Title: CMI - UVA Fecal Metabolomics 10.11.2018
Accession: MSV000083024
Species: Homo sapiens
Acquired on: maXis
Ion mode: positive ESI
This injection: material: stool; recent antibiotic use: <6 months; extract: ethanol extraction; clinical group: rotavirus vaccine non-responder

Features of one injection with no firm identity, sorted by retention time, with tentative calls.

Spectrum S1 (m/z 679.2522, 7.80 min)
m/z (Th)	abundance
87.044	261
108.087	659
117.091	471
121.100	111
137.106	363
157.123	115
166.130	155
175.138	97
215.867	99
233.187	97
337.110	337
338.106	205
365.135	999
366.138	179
Tentative composition C36H35N6O8+. Estimated probability 0.55.
Assigned peaks: 337.110 C9H17N6O8+; 121.100 C9H13+; 117.091 C6H13O2+; 87.044 C4H7O2+

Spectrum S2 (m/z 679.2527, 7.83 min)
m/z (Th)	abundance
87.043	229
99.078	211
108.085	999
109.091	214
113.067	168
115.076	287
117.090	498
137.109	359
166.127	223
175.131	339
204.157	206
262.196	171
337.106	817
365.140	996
Tentative composition C36H35N6O8+. A better scan would help confirm this. Estimated probability 0.80.
Assigned peaks: 337.106 C20H17O5+; 117.090 C6H13O2+; 87.043 C4H7O2+

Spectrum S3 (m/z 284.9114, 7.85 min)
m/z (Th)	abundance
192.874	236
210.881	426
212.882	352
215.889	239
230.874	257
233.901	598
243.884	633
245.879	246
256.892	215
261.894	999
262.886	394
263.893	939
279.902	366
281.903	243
Reads as inorganic or metal-containing ion. Estimated probability 0.65.

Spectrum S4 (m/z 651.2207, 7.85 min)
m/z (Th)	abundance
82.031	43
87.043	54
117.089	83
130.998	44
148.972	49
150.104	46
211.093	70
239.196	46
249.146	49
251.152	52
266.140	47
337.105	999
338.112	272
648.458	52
Tentative composition C36H36NaO10+. Estimated probability 0.71.
Assigned peaks: 338.112 C18H19NaO5+•; 249.146 C13H22NaO3+; 211.093 C9H16NaO4+; 148.972 C3HO7+; 130.998 C4H3O5+

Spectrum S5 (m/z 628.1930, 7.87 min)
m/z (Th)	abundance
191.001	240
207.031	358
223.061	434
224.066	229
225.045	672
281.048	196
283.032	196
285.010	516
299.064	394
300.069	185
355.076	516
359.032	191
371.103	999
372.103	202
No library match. No formula scored well.

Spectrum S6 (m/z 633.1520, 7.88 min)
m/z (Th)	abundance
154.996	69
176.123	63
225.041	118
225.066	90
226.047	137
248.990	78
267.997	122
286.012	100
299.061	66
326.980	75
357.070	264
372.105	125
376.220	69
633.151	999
Tentative composition C33H31Cl2N4O3S+. A better scan would help confirm this. Estimated probability 0.70.
Assigned peaks: 633.151 C33H31Cl2N4O3S+ precursor; 326.980 C18H9Cl2S+; 286.012 C14H7ClN2O3+•; 267.997 C15H7ClNS+; 248.990 C10H11Cl2OS+; 226.047 C11H6N4O2+•

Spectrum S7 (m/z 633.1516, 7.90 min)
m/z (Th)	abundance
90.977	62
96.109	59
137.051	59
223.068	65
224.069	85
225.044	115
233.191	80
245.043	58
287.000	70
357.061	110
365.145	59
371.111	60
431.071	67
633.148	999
Tentative composition C33H31Cl2N4O3S+. A better scan would help confirm this. Estimated probability 0.73.
Assigned peaks: 633.148 C33H31Cl2N4O3S+ precursor; 245.043 C8H10ClN4O3+; 224.069 C14H10NO2+

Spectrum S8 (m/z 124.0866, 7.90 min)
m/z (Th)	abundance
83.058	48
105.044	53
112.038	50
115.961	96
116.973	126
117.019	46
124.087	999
The ion is C6H10N3+. A better scan would help confirm this.

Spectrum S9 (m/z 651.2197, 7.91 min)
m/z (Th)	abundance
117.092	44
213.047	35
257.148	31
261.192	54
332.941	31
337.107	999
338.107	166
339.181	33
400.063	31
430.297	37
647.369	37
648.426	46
Tentative composition C36H36NaO10+. A better scan would help confirm this. Estimated probability 0.78.
Assigned peaks: 337.107 C20H17O5+

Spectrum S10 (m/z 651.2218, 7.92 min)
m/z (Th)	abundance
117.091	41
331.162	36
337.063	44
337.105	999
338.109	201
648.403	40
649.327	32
Tentative composition C36H36NaO10+. A better scan would help confirm this. Estimated probability 0.78.
Assigned peaks: 117.091 C6H13O2+

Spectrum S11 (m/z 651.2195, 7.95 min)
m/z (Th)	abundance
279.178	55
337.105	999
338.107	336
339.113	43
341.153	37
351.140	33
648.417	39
Tentative composition C36H36NaO10+. A better scan would help confirm this. Estimated probability 0.81.
Assigned peaks: 337.105 C18H18NaO5+

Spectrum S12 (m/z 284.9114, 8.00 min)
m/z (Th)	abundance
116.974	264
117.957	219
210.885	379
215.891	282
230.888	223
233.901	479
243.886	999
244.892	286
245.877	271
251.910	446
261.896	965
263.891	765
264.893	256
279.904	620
Reads as inorganic or metal-containing ion. Estimated probability 0.65.

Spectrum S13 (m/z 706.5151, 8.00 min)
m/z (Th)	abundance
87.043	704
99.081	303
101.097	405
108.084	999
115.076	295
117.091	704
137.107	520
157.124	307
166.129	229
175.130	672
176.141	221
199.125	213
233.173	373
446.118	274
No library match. No formula scored well. By mass alone: 137.107 C8H13N2+, 117.091 C6H13O2+, 115.076 C6H11O2+, 99.081 C6H11O+, 87.043 C4H7O2+.

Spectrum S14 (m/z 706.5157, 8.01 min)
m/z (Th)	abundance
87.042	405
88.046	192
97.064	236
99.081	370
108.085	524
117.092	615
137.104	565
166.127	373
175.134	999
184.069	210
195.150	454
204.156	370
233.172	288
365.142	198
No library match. No formula scored well. By mass alone: 99.081 C6H11O+.

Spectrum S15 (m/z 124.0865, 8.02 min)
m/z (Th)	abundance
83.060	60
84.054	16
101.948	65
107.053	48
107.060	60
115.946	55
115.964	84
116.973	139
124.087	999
Tentative composition C6H10N3+. A better scan would help confirm this.

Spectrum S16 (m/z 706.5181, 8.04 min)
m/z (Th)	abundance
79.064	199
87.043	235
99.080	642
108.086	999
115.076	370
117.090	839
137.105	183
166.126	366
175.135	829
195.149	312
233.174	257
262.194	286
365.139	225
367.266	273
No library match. No formula scored well. By mass alone: 115.076 C6H11O2+, 99.080 C6H11O+.

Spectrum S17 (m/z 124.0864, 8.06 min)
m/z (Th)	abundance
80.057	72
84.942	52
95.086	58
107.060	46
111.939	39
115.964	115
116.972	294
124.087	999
Reads as inorganic or metal-containing ion. A better scan would help confirm this. Estimated probability 0.75.

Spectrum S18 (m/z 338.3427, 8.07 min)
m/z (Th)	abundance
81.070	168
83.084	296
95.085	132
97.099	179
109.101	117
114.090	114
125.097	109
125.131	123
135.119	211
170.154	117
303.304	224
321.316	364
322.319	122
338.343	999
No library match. No formula scored well. Precursor loses NH3 to 321.316, H2O + NH3 to 303.304. By mass alone: 170.154 C10H20NO+, 109.101 C8H13+, 95.085 C7H11+, 81.070 C6H9+.

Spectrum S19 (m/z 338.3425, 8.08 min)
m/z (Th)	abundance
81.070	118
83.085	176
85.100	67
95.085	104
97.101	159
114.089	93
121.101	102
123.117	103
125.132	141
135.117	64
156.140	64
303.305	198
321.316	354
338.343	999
Tentatively the lipid FA 22:1 amide (C22H43NO, [M+H]+). Estimated probability 0.50.
Assigned peaks: 338.343 C22H44NO+ precursor; 321.316 C22H41O+ (loss of NH3); 303.305 C22H39+ (loss of H2O + NH3); 135.117 C10H15+; 125.132 C9H17+; 123.117 C9H15+; 121.101 C9H13+; 97.101 C7H13+; 95.085 C7H11+; 83.085 C6H11+; 81.070 C6H9+

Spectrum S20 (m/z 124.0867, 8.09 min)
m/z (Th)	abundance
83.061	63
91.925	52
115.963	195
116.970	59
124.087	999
The ion is C6H10N3+. A better scan would help confirm this.

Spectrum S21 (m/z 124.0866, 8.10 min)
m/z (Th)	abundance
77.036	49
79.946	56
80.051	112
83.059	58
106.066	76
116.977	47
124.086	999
Tentative composition C6H10N3+. A better scan would help confirm this.

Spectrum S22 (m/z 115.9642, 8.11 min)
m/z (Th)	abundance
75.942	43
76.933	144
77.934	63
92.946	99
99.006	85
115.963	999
Reads as inorganic or metal-containing ion. Estimated probability 0.65.

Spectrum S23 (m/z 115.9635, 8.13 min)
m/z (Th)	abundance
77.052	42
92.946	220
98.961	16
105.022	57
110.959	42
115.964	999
Reads as inorganic or metal-containing ion. Estimated probability 0.65.

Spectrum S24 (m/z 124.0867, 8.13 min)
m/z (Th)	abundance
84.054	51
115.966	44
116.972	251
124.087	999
Tentative composition C6H10N3+. A better scan would help confirm this.

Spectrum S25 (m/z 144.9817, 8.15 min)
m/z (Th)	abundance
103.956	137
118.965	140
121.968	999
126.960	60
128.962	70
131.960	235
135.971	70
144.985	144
Reads as inorganic or metal-containing ion. Estimated probability 0.80.

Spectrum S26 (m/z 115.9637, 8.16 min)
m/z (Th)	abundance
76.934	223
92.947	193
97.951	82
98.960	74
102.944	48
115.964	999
Reads as inorganic or metal-containing ion. Estimated probability 0.65.

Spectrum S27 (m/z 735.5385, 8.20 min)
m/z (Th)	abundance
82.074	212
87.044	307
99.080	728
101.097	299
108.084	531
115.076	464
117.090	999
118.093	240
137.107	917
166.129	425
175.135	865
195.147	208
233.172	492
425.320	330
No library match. No formula scored well. By mass alone: 137.107 C8H13N2+, 115.076 C6H11O2+, 87.044 C4H7O2+.

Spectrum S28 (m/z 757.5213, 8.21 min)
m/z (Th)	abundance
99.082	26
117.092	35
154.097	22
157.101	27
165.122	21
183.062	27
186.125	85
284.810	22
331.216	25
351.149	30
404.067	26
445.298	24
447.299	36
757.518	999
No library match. No formula scored well. By mass alone: 157.101 C12H13+, 154.097 C7H12N3O+.

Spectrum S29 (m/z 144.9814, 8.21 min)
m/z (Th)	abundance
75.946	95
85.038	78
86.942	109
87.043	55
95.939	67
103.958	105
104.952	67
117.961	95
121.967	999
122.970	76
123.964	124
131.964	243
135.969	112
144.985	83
Reads as inorganic or metal-containing ion. Estimated probability 0.80.
